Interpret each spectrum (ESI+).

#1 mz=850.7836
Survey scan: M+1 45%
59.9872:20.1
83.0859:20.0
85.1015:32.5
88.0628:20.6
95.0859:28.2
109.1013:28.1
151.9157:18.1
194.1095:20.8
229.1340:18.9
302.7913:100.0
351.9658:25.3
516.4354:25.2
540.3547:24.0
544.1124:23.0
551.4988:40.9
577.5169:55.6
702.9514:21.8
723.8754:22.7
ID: Unassigned. RT 21.5 min. CE 30.

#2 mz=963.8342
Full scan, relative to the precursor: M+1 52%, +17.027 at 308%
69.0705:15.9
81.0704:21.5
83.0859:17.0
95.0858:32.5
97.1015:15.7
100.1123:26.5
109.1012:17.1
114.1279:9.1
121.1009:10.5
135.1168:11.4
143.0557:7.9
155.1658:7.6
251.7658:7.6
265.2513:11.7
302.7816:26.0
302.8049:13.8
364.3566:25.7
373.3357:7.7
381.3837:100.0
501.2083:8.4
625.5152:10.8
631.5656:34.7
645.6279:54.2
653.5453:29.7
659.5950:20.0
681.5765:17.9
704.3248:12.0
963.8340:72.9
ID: Ion formula probably C61H112NaO6+. RT 21.5 min. CE 30.

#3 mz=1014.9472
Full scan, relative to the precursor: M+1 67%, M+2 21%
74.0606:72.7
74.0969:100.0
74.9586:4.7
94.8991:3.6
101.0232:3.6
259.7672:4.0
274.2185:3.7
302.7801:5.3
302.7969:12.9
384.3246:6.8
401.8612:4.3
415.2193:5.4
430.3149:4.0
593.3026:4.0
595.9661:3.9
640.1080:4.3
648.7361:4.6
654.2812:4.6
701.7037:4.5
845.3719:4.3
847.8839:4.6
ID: No annotation. RT 21.5 min. CE 30.

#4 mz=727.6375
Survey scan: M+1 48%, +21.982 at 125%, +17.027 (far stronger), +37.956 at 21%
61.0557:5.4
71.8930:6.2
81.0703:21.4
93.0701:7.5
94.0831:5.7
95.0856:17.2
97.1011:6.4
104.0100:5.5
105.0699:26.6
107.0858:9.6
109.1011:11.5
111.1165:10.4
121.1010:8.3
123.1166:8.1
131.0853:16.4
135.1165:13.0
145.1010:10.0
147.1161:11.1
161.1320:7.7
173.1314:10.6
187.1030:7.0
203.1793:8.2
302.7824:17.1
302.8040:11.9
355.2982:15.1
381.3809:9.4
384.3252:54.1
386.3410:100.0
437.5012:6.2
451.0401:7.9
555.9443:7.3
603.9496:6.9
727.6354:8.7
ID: No confident match or formula. RT 21.5 min. CE 30.

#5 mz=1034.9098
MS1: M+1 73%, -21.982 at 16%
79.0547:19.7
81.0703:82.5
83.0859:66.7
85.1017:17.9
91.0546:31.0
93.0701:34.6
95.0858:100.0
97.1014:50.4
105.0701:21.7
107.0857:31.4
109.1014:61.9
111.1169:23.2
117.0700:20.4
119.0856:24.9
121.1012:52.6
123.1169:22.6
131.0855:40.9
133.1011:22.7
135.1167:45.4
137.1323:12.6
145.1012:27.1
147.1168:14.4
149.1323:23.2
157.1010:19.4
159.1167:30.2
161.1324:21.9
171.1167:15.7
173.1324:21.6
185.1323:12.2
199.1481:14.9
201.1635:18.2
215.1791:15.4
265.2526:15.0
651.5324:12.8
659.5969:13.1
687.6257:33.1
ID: Ion formula probably C67H120NO6+. RT 21.5 min. CE 30.

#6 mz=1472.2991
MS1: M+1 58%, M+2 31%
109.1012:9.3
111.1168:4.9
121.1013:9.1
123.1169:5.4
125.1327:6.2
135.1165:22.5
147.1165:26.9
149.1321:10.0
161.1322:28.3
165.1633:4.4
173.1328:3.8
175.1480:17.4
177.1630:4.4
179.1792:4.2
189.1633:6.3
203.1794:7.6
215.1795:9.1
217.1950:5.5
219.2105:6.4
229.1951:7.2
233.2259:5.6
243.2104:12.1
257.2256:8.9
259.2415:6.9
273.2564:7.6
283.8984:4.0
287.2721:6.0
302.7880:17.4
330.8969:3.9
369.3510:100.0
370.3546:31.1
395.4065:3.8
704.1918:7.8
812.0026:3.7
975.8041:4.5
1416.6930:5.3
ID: No annotation. RT 21.5 min. CE 30.

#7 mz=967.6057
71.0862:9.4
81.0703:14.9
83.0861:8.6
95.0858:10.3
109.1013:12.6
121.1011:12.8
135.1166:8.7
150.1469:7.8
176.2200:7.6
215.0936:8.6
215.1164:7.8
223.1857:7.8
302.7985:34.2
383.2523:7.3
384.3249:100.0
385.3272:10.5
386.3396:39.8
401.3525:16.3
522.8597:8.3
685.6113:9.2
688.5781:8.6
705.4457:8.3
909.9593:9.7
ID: No annotation. RT 21.5 min. CE 30.

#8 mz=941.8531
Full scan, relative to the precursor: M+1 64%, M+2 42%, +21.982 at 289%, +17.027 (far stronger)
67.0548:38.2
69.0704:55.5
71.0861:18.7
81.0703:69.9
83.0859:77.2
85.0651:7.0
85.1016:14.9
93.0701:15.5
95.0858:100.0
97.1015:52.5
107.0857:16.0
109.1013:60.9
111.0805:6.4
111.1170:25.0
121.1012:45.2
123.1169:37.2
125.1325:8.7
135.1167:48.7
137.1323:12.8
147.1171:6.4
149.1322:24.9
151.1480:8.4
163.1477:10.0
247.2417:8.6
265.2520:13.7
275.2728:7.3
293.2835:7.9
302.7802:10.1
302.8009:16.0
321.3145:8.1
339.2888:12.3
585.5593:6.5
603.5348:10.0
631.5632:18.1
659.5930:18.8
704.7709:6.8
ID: Ion formula probably C61H113O6+. RT 21.5 min. CE 30.

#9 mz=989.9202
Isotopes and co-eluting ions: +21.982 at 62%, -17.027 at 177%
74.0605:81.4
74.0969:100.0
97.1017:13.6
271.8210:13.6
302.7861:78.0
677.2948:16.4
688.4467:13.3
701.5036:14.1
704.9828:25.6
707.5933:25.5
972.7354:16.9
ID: Unassigned. RT 21.5 min. CE 30.

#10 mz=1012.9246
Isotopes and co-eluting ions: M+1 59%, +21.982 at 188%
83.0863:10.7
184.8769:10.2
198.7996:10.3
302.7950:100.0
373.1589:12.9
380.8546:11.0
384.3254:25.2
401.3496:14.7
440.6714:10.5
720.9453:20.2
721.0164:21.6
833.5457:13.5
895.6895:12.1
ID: Ion formula probably C65H122NO6+. Some main peaks are unassigned, so the spectrum may be mixed. RT 21.5 min. CE 30.

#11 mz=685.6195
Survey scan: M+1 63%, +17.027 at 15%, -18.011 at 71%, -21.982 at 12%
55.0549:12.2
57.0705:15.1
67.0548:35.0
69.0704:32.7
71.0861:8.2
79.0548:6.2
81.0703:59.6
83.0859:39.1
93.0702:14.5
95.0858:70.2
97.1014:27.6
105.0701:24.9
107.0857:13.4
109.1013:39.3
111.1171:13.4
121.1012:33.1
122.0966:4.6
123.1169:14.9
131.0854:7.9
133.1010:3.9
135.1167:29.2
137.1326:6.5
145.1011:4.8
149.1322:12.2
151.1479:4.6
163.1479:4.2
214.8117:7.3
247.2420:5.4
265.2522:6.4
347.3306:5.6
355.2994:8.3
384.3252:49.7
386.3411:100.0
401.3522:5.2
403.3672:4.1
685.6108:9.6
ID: No annotation. RT 21.5 min. CE 30.

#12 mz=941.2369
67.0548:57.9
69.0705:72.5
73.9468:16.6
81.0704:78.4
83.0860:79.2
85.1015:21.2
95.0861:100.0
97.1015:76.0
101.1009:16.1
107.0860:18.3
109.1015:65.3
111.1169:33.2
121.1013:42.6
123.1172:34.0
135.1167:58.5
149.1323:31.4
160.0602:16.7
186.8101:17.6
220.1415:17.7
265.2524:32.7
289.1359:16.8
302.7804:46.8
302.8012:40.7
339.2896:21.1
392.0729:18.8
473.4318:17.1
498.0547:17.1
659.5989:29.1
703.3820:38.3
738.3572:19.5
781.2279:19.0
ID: Not annotated. RT 21.5 min. CE 30.

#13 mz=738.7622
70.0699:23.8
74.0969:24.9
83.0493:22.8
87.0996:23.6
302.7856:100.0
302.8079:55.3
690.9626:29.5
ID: No confident match or formula. RT 21.6 min. CE 30.

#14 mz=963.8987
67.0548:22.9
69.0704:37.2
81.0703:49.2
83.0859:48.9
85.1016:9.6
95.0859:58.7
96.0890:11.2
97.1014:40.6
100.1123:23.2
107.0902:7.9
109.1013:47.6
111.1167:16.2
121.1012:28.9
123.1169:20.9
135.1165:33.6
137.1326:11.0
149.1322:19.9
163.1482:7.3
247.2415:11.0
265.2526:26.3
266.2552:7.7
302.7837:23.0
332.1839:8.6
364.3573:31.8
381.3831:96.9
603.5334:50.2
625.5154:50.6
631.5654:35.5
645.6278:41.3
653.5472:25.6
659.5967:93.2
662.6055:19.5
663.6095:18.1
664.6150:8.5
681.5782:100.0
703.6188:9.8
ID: No confident match or formula. The spectrum may be mixed. RT 21.6 min. CE 30.

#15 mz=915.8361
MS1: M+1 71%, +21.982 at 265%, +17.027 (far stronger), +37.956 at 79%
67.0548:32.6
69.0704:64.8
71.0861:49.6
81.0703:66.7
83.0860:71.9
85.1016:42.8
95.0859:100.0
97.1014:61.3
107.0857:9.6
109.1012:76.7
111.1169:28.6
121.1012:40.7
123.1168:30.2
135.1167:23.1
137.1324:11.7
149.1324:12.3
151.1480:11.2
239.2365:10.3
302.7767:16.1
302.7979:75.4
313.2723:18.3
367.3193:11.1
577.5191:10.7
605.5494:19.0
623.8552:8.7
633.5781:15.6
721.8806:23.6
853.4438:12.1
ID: C59H111O6+; most likely C59H110O6 as [M+H]+. No structure assigned. Likely class: Glycerolipids. RT 21.6 min. CE 30.

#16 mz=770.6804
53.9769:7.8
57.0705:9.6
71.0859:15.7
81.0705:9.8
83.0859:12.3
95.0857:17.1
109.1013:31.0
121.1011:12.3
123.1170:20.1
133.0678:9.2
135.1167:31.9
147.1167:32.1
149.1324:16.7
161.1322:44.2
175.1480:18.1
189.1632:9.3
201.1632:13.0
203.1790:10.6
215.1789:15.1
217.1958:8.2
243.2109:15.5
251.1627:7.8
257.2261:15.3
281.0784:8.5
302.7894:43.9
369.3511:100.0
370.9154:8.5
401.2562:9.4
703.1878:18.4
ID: The ion is C53H88NO2+. Likely class: Steroids and steroid derivatives. RT 21.6 min. CE 30.

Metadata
Mass spectrometer: Thermo Q Exactive HF-X Orbitrap
Preparation in this study: Cells treated 24 h, MTBE/methanol lipid extraction with SPLASH LIPIDOMIX internal standard; reversed phase C30 LC, Q Exactive HF-X, polarity switching, MS 200-1400 m/z.
Run details: method: data-dependent MS2, positive mode; run type: pooled QC; chromatography: Reversed phase; Thermo Accucore C30 (150 x 2.1mm,2.6um); material: Hep3B Cells
Title: Hep3B PNPLA3 wild type and PNPLA3(I148M) lipidomics
